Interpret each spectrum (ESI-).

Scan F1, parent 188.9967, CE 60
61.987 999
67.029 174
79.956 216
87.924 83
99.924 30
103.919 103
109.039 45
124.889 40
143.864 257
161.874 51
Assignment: Reads as inorganic or metal-containing ion. Elutes at 1.6 min.

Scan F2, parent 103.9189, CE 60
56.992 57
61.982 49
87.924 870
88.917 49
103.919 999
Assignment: Reads as inorganic or metal-containing ion. Elutes at 2.3 min.

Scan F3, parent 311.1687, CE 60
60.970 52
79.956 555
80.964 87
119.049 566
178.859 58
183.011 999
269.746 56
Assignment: Tentative composition C17H27O3S-. The call may need more than this one scan. Elutes at 3.2 min.

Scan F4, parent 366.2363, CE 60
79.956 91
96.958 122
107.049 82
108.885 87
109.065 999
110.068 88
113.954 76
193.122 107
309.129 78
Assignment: The ion is C21H33O5-. What was isolated is the M+1 isotope of that ion. Elutes at 4.2 min.

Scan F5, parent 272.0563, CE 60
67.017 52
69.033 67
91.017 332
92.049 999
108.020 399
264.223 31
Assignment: C14H10NO5-; most likely C14H11NO5 as [M-H]-. No structure assigned. Elutes at 5.1 min.

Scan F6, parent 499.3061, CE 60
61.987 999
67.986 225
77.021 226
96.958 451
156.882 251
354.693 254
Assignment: Tentative composition C30H43O6-. This ion alone may not settle the call. Some main peaks are unassigned, so the spectrum may be mixed. Elutes at 5.2 min.

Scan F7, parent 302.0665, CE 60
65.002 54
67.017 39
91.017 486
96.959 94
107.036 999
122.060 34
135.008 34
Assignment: Tentative composition C15H12NO6-. Elutes at 5.2 min.

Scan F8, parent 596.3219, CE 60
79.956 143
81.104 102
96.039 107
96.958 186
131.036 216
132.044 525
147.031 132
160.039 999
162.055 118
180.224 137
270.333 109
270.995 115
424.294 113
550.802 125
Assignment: Fragments with one fitting formula: 147.031 C5H7O5-, 131.036 C5H7O4-. Elutes at 5.7 min.

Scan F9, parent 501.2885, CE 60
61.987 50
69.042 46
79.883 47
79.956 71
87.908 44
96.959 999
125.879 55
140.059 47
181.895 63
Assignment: Tentative composition C26H45O7S-. Some main peaks are unassigned, so the spectrum may be mixed. Elutes at 6.5 min.

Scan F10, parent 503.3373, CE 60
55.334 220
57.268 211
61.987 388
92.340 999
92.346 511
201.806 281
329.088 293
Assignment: Tentative composition C30H47O6-. Some main peaks are unassigned, so the spectrum may be mixed. Elutes at 6.6 min.

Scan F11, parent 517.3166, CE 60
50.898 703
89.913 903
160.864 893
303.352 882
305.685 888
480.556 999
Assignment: Tentative composition C30H45O7-. This ion alone may not settle the call. Some main peaks are unassigned, so the spectrum may be mixed. Elutes at 7.0 min.

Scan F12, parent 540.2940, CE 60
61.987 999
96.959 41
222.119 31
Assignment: Tentative composition C24H47NO10P-. Elutes at 7.5 min.

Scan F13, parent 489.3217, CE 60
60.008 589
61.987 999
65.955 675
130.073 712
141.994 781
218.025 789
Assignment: Tentative composition C29H45O6-. This ion alone may not settle the call. Some main peaks are unassigned, so the spectrum may be mixed. Elutes at 7.5 min.

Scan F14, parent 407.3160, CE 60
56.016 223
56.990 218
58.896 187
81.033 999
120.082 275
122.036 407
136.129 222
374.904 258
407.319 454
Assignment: Tentative composition C25H43O4-. A better scan would help confirm this. Some main peaks are unassigned, so the spectrum may be mixed. Elutes at 8.6 min.

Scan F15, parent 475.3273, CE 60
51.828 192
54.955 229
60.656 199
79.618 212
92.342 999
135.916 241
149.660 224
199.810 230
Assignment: Tentative composition C25H47O8-. Some main peaks are unassigned, so the spectrum may be mixed. Elutes at 8.6 min.

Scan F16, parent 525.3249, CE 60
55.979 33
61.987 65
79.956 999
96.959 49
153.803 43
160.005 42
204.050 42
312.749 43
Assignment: Tentative composition C29H49O6S-. This ion alone may not settle the call. Some main peaks are unassigned, so the spectrum may be mixed. Elutes at 9.1 min.

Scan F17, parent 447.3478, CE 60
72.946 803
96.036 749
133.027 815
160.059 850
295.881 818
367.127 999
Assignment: Tentative composition C28H47O4-. Some main peaks are unassigned, so the spectrum may be mixed. Elutes at 9.9 min.

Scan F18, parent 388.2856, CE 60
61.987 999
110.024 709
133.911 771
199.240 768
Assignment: Tentative composition C24H38NO3-. Some main peaks are unassigned, so the spectrum may be mixed. Elutes at 10.6 min.

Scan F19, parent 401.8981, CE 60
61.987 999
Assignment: Reads as inorganic or metal-containing ion. Elutes at 12.9 min.

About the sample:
Species: Rattus norvegicus
Instrument: Thermo Q Exactive Orbitrap
Time: 2 weeks
Material: feces
Dose: 0.315 g/kg body weight
Health: CCl4-induced liver fibrosis
Treatment: Rhododendron molle extract
Study: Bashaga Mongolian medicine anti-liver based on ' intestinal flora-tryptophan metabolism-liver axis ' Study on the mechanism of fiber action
